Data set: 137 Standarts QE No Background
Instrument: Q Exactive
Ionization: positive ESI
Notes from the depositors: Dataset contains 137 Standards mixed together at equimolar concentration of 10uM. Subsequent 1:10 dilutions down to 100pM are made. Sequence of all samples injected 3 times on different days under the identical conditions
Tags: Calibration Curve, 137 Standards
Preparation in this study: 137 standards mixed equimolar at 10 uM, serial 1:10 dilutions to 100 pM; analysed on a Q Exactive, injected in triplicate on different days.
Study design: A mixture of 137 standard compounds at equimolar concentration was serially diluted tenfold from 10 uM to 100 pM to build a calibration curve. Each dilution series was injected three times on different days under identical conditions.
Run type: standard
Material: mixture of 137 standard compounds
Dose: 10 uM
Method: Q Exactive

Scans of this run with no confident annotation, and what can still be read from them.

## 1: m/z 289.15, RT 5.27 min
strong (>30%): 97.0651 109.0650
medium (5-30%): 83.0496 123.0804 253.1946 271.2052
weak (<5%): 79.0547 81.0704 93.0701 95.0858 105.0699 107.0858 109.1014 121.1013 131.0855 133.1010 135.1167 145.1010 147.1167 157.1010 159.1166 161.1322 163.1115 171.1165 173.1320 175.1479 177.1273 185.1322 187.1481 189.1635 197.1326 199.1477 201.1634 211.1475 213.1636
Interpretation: Small ions: 83.0496 C5H7O+.

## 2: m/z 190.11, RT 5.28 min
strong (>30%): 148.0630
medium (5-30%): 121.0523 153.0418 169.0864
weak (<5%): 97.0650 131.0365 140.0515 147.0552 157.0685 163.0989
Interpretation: Unassigned.

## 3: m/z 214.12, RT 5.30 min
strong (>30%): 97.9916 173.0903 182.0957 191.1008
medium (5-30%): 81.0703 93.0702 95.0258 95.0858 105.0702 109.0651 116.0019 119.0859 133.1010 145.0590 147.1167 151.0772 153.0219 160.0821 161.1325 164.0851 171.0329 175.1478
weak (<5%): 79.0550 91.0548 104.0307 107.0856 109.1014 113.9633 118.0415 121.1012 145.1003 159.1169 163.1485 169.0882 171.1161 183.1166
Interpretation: Small ions: 161.1325 C12H17+, 147.1167 C11H15+, 133.1010 C10H13+, 119.0859 C9H11+, 109.0651 C7H9O+, 105.0702 C8H9+, 95.0858 C7H11+, 93.0702 C7H9+, 81.0703 C6H9+.
